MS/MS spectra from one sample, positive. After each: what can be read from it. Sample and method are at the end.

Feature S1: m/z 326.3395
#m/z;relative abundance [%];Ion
95.084;4;
145.985;5;
162.916;7;
167.142;4;
195.162;5;
250.257;4;
266.273;5;
284.293;100;C18H38NO+ (loss of C3H6)
284.918;6;
285.185;5;
285.297;34;
286.319;5;
326.342;36;C21H44NO+ precursor
Call: C21H44NO+; most likely C21H43NO as [M+H]+. No structure assigned. This scan alone may not settle the call. Elutes at 8.5 min.
Possible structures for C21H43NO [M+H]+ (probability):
10% N-propan-2-yloctadecanamide, CCCCCCCCCCCCCCCCCC(=O)NC(C)C
90% not listed

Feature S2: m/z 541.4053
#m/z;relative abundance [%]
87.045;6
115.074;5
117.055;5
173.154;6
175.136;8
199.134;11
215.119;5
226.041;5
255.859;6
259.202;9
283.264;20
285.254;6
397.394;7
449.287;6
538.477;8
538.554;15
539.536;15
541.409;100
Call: By mass alone: 173.154 C10H21O2+, 117.055 C5H9O3+, 87.045 C4H7O2+. No confident formula. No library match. Elutes at 8.6 min.

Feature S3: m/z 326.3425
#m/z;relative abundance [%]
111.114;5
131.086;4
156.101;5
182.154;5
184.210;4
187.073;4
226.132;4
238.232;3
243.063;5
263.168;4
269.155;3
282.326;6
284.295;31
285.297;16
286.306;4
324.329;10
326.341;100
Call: Composition C21H44NO+; not identified further. This scan alone may not settle the call. Elutes at 8.4 min.

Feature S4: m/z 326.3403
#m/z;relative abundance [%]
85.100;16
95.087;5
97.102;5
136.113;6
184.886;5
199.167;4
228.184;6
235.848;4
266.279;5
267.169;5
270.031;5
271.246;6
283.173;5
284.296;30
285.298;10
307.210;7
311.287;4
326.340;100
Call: Composition C21H44NO+; not identified further. This scan alone may not settle the call. Elutes at 8.4 min.

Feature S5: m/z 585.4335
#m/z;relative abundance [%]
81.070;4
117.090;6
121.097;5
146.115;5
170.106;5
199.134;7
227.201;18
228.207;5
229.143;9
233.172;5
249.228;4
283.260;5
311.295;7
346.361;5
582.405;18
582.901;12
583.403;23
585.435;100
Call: Tentative composition C31H62NaO8+. This scan alone may not settle the call. Elutes at 8.6 min.

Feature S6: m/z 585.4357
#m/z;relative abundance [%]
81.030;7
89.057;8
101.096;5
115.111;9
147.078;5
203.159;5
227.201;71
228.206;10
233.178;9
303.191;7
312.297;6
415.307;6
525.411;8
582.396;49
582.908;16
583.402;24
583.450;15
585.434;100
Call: Tentative composition C31H62NaO8+. This scan alone may not settle the call. Elutes at 8.6 min.

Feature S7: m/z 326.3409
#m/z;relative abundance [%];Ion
83.084;6;
85.099;6;
135.115;4;
194.191;4;
247.128;4;
249.800;7;
256.256;4;
284.242;5;
284.294;100;C18H38NO+ (loss of C3H6)
285.298;28;
286.290;5;
324.271;3;
324.322;6;
326.341;70;C21H44NO+ precursor
Call: C21H44NO+; most likely C21H43NO as [M+H]+. No structure assigned. This scan alone may not settle the call. Elutes at 8.4 min.
Possible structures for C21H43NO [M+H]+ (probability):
11% N-propyloctadecanamide, CCCCCCCCCCCCCCCCCC(=O)NCCC
89% not listed

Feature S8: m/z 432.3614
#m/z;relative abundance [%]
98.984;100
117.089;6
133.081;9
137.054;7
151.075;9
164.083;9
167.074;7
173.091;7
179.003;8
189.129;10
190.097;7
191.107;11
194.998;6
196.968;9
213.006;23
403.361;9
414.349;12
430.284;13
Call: Neutral losses: H2O to 414.349. By mass alone: 173.091 C7H13N2O3+. No confident formula. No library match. Elutes at 8.5 min.

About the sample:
Sample origin: Homo sapiens
MS platform: maXis impact HD
Material: stool (fecal swab)
Method: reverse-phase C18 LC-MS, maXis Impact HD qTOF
Extract: 90% ethanol-water
Title: American Gut Phase 1 - Metabolomics
Keywords: human, stool, fecal, metabolome
